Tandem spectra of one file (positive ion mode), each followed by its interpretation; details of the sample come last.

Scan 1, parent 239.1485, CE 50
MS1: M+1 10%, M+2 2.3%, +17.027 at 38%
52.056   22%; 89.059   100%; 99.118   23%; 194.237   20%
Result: [M+H]+ of C10H22O6; best candidate, uncertain: pentaethylene glycol, OCCOCCOCCOCCOCCO. RT = 1088 s.
Fragment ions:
  89.059 C4H9O2+
Possible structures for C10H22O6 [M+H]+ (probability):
  pentaethylene glycol, OCCOCCOCCOCCOCCO 0.52
  not listed 0.48

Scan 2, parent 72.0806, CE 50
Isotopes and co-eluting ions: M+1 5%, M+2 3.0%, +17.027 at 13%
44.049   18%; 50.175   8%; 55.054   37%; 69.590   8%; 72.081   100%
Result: Ion C4H10N+, likely [M+H]+ of C4H9N; structure open. RT = 1088 s.
Fragment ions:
  72.081 precursor
  55.054 C4H7+
  44.049 C2H6N+
Possible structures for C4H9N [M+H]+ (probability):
  Pyrrolidine, C1CCNC1 0.18
  butan-1-imine, CCCC=N 0.03
  not listed 0.79

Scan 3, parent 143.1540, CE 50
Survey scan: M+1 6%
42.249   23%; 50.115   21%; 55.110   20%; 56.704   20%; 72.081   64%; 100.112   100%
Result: Composition C8H19N2+; not identified further. RT = 1088 s.
Fragment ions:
  100.112 C6H14N+
  72.081 C4H10N+

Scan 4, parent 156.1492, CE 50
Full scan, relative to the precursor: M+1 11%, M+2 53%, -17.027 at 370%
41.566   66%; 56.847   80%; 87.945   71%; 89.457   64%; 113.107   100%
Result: Composition C8H18N3+; not identified further. This scan alone may not settle the call. Much of the strong signal is not assigned to this ion. RT = 1088 s

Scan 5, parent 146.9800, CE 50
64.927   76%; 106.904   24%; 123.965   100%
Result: Likely inorganic or metal-containing ion. This scan alone may not settle the call. RT = 1088 s

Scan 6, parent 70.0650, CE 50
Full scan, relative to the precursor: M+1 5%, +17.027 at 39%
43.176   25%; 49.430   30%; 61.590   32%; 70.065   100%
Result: Composition C4H8N+; not identified further. Possibly formed in the source. RT = 1088 s

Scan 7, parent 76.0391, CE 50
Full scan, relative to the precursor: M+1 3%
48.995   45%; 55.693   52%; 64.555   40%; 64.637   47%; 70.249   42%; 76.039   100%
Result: Ion formula probably C2H6NO2+. This scan alone may not settle the call. Much of the strong signal is not assigned to this ion. RT = 1089 s

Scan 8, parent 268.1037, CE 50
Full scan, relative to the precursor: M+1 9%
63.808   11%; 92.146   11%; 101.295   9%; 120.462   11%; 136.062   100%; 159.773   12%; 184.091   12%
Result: Composition C10H14N5O4+; not identified further. This scan alone may not settle the call. RT = 1089 s.
Fragment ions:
  136.062 C5H6N5+
Possible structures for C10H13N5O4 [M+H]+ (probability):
  2-(hydroxymethyl)-5-(2-imino-1H-purin-9-yl)oxolane-3,4-diol, N=c1nc2c(c[nH]1)ncn2C1OC(CO)C(O)C1O 0.13
  2-(6-aminopurin-9-yl)oxane-3,4,5-triol, Nc1ncnc2c1ncn2C1OCC(O)C(O)C1O 0.05
  Adenosine, Nc1ncnc2c1ncn2C1OC(CO)C(O)C1O 0.04
  not listed 0.78

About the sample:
Sample origin: Homo sapiens (uninfected)
Instrument: Thermo Orbitrap Exploris 240
Material: red blood cells
Time: 8 h
Health: uninfected
Dose: 41 µM
Run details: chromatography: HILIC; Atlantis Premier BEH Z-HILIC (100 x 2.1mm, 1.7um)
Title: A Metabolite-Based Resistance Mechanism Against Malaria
